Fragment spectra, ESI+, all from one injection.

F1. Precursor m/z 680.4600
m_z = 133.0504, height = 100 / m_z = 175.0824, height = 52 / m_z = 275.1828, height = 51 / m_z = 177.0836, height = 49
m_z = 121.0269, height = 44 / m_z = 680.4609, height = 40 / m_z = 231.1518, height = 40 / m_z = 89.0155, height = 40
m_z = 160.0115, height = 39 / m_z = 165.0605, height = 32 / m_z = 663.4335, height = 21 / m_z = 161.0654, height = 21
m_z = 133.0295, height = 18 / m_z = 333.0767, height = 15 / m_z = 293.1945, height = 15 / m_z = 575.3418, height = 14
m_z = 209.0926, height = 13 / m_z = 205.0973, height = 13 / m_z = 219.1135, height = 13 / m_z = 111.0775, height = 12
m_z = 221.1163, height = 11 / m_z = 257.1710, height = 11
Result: Precursor loses NH3 to 663.4335. No formula scored well. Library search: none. Eluted at 3.0 min.

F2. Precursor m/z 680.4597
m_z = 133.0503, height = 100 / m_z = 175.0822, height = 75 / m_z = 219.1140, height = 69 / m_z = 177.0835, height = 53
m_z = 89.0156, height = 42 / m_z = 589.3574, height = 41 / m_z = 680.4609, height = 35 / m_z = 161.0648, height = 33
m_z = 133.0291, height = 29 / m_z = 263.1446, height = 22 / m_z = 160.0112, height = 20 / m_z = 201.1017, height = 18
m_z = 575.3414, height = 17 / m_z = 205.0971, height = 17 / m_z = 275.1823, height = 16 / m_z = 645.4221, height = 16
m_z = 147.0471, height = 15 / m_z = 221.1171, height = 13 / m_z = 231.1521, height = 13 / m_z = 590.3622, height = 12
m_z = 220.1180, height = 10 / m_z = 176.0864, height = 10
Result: Precursor loses H2O + NH3 to 645.4221. No formula scored well. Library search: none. Eluted at 3.1 min.

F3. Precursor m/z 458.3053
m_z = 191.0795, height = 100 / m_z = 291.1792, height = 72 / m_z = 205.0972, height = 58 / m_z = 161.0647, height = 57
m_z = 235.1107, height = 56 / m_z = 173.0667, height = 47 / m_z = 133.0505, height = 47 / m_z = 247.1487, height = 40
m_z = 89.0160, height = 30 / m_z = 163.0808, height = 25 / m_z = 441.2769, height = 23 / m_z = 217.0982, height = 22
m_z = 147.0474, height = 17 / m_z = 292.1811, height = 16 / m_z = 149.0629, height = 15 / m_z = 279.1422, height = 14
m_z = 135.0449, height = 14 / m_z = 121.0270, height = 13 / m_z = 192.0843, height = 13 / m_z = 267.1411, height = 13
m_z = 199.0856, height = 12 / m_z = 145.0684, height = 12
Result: Precursor loses NH3 to 441.2769. By mass alone: 133.0505 C6H5N4+. No formula scored well. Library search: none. Eluted at 3.2 min.

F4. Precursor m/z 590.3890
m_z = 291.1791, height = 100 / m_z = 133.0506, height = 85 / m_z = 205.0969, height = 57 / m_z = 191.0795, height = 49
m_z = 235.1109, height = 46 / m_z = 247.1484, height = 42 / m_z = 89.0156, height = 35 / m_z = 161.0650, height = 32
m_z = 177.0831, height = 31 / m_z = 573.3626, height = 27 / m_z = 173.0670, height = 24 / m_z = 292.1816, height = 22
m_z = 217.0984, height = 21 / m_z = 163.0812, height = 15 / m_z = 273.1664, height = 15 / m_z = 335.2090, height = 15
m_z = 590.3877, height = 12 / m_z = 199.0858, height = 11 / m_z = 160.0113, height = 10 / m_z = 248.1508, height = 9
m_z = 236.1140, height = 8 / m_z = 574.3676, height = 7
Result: Precursor loses NH3 to 573.3626. By mass alone: 133.0506 C6H5N4+. No formula scored well. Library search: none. Eluted at 3.2 min.

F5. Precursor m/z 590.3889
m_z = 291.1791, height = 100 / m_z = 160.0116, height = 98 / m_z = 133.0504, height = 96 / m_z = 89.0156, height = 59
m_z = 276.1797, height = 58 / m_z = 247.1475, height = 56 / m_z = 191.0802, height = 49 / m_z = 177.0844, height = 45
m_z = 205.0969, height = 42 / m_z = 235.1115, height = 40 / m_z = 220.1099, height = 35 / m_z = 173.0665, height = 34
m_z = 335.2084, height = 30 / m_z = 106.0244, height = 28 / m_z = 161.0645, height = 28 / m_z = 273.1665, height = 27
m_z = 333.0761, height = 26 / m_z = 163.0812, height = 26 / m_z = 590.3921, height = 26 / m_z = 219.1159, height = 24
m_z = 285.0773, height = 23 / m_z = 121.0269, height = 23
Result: By mass alone: 133.0504 C6H5N4+. No formula scored well. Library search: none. Eluted at 3.2 min.

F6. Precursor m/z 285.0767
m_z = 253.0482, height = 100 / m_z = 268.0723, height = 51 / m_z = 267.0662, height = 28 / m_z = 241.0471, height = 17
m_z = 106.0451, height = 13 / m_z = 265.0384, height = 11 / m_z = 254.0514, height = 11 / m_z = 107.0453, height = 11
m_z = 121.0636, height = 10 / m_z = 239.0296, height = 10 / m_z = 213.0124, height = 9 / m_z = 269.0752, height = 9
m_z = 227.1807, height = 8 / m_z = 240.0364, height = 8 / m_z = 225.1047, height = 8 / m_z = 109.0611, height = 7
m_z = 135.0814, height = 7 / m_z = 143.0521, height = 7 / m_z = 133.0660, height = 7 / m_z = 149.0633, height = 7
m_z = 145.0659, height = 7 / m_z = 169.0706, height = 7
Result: Precursor loses H2O to 267.0662. No formula scored well. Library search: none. Eluted at 3.2 min.

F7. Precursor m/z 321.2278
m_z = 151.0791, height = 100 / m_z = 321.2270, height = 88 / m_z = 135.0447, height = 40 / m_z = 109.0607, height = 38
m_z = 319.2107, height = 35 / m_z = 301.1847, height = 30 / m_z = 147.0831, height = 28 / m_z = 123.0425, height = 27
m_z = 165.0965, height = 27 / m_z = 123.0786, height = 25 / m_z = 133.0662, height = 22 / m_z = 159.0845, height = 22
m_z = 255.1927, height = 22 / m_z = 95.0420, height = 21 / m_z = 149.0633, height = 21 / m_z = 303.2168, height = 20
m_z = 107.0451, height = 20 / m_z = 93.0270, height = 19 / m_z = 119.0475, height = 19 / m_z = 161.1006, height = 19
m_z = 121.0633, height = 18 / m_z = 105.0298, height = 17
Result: Precursor loses H2O to 303.2168. No formula scored well. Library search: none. Eluted at 3.5 min.

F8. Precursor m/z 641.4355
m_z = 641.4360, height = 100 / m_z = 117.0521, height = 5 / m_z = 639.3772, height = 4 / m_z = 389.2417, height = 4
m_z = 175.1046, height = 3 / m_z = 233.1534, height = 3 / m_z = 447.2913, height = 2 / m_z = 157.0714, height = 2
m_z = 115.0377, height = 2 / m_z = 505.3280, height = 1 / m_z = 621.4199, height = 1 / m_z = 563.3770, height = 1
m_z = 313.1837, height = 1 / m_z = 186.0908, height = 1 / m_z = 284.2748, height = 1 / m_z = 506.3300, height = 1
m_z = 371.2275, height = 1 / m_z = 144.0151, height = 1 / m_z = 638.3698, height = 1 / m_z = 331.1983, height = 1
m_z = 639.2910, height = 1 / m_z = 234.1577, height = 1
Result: No formula scored well. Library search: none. Eluted at 4.1 min.

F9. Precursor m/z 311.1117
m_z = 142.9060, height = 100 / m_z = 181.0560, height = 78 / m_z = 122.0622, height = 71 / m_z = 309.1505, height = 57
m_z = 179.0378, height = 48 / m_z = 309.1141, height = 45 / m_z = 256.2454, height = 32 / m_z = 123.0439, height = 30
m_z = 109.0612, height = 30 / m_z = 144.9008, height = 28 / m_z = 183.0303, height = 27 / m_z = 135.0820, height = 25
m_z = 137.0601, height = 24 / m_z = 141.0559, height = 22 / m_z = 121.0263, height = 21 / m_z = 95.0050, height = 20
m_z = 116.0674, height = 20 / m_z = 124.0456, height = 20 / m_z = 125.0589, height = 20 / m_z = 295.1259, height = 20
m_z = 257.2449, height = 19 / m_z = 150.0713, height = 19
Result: By mass alone: 137.0601 C8H9O2+, 123.0439 C7H7O2+. No formula scored well. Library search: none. Eluted at 4.3 min.

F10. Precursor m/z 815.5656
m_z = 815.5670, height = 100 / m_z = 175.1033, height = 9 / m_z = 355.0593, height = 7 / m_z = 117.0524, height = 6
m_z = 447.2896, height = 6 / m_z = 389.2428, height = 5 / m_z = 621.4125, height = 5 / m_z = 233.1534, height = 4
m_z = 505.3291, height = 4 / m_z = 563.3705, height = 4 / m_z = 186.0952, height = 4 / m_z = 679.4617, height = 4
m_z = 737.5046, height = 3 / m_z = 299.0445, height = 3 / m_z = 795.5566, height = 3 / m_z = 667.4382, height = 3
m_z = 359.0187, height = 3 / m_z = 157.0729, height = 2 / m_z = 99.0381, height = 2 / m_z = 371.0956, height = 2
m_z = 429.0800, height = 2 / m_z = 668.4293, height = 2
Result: Precursor loses HF to 795.5566. No formula scored well. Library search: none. Eluted at 4.9 min.

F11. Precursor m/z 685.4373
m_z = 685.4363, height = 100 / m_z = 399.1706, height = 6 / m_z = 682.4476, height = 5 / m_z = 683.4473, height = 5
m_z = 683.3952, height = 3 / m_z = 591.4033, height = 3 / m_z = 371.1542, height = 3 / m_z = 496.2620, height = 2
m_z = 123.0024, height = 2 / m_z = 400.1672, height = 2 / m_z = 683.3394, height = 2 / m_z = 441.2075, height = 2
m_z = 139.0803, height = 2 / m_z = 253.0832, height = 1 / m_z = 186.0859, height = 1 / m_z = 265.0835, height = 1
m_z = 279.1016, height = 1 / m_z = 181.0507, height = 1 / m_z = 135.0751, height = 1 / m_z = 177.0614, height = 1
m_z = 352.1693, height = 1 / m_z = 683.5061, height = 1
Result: Best ion formula, uncertain: C42H63NaO4P+. This ion alone may not settle the call. Eluted at 5.1 min.

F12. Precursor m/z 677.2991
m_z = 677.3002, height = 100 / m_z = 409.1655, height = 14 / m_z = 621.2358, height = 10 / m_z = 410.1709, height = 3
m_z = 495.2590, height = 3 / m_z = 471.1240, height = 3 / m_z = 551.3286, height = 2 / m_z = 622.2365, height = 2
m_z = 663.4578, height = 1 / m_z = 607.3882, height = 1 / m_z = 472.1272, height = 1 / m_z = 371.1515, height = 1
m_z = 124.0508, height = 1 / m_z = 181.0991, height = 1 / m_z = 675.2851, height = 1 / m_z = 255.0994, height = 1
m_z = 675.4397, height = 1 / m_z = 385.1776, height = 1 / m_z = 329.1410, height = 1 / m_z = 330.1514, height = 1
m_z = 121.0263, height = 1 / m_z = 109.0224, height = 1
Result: Precursor loses C4H8 to 621.2358. By mass alone: 124.0508 C5H6N3O+. No formula scored well. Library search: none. Eluted at 5.3 min.

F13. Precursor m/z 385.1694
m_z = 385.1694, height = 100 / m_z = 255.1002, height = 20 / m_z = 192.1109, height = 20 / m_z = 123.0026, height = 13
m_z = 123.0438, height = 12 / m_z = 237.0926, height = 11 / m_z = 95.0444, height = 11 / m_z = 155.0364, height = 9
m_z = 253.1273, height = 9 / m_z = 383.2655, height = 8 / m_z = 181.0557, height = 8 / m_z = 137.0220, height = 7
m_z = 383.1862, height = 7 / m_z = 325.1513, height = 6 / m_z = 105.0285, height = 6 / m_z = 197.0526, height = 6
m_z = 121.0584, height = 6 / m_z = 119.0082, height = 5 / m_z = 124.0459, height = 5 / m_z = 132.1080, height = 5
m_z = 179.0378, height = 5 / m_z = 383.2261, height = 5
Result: Precursor loses C5H8O4 to 253.1273. By mass alone: 123.0438 C7H7O2+. No formula scored well. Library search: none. Eluted at 5.4 min.

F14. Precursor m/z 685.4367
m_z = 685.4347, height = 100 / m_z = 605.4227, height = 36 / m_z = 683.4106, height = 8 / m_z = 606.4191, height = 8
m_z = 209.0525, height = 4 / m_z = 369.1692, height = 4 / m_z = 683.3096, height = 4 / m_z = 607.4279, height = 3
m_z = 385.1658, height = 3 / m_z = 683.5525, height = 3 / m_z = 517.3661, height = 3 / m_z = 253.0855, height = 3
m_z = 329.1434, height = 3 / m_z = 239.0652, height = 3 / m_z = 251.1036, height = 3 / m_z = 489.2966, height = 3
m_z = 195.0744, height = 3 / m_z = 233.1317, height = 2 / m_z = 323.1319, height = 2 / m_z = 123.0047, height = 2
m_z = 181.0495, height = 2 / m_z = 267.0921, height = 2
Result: Likely formula C42H63O4P ([M+Na]+, ion C42H63NaO4P+). This ion alone may not settle the call. Estimated probability 0.78. Eluted at 5.4 min.
Fragment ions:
- 685.4347 = precursor
- 233.1317 = C18H17+

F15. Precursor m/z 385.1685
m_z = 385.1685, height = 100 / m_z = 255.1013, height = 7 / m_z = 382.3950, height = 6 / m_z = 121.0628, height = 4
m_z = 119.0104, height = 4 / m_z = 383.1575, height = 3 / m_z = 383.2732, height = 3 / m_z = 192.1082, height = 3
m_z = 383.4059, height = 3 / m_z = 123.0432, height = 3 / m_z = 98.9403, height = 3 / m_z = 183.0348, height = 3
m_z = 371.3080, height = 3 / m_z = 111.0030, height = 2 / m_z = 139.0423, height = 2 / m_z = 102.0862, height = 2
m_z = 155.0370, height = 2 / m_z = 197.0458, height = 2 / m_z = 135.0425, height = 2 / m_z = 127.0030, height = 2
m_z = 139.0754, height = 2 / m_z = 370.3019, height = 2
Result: By mass alone: 139.0754 C8H11O2+, 127.0030 C5H3O4+. No formula scored well. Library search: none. Eluted at 5.5 min.

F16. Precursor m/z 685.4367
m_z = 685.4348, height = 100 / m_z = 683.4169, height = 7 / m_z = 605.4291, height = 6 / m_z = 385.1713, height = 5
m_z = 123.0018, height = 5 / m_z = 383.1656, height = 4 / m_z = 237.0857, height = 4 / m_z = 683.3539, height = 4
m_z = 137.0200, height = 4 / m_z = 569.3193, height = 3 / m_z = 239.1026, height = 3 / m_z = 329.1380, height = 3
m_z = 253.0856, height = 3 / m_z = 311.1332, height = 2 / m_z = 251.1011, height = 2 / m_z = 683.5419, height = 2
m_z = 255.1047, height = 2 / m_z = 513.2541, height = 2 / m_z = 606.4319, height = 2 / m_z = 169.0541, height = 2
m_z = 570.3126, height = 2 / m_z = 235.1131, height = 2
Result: Ion formula C42H63NaO4P+; adduct and structure open. This ion alone may not settle the call. Eluted at 5.6 min.

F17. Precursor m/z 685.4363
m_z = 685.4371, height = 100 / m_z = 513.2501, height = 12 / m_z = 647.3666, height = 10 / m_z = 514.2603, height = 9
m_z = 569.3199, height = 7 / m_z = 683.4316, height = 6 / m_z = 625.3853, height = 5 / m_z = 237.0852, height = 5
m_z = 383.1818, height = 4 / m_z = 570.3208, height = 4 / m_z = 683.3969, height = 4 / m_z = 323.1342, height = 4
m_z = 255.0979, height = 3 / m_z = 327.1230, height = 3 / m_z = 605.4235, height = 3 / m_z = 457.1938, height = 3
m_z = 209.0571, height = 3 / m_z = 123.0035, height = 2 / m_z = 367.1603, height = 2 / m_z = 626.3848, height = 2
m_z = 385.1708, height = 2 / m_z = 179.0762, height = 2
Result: Ion formula C42H63NaO4P+; adduct and structure open. This ion alone may not settle the call. Eluted at 5.6 min.

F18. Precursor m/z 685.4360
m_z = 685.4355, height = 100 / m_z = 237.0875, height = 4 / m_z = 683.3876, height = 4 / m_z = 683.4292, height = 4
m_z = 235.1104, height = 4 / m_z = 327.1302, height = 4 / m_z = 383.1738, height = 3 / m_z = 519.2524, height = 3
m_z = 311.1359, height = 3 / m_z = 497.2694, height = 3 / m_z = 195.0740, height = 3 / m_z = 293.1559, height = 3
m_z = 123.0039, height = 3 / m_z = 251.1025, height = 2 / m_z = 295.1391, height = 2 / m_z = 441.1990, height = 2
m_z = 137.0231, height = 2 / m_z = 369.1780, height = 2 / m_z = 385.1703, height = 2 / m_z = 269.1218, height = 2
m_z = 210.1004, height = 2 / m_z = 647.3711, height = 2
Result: Best ion formula, uncertain: C42H63NaO4P+. This ion alone may not settle the call. Eluted at 5.7 min.

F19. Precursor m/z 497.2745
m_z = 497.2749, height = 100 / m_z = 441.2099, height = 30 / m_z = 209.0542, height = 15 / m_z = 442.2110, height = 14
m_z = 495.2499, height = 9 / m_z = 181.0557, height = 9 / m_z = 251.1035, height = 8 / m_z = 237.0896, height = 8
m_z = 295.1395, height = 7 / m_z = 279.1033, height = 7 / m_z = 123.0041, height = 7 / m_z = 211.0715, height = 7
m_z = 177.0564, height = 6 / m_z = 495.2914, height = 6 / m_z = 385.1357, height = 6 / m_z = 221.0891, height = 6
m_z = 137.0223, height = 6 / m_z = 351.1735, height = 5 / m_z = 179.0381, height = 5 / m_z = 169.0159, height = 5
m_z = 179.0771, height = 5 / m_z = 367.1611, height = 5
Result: Precursor loses C4H8 to 441.2099. No formula scored well. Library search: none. Eluted at 5.8 min.

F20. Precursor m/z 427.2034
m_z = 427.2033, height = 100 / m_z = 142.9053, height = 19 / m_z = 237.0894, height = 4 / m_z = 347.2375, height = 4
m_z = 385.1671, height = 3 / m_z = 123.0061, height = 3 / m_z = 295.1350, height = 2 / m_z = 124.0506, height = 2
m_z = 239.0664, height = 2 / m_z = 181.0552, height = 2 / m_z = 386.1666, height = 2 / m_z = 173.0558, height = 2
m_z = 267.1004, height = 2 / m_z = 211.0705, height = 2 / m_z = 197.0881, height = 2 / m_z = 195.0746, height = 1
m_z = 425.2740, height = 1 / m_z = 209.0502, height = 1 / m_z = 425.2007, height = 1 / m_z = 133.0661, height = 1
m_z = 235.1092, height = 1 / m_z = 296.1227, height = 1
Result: By mass alone: 173.0558 C6H9N2O4+, 124.0506 C5H6N3O+. No formula scored well. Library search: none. Eluted at 5.8 min.

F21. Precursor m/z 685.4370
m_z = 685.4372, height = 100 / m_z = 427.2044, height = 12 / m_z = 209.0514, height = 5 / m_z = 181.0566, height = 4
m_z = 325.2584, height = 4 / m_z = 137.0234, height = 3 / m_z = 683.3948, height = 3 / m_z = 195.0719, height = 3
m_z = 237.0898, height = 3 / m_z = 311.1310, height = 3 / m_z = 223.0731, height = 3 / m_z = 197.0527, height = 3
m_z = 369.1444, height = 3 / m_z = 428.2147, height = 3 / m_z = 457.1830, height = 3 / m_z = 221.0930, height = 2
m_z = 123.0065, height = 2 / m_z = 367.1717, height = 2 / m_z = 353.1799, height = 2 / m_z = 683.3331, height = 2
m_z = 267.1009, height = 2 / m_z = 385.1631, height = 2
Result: Best ion formula, uncertain: C42H63NaO4P+. This ion alone may not settle the call. Eluted at 5.8 min.

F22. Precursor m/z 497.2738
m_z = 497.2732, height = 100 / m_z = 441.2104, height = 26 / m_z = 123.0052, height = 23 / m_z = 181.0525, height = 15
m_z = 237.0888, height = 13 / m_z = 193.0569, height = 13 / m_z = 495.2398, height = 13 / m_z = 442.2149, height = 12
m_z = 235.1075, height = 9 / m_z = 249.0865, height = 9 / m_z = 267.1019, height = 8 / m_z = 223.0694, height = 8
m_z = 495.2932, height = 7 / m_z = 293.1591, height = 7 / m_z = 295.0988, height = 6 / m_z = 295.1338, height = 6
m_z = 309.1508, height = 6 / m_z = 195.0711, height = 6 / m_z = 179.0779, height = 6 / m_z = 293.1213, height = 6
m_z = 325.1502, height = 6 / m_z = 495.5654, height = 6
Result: Precursor loses C4H8 to 441.2104. No formula scored well. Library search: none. Eluted at 5.8 min.

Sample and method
Organism or sample type: Pseudo-nitzschia multistriata
Instrument: impact HD
Study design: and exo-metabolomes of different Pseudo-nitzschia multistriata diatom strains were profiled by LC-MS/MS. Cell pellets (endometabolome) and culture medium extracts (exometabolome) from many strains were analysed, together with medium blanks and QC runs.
Material: culture supernatant (exometabolome)
Extract: methanol; C18 solid phase extraction
Project: Pseudo-nitzschia multistriata
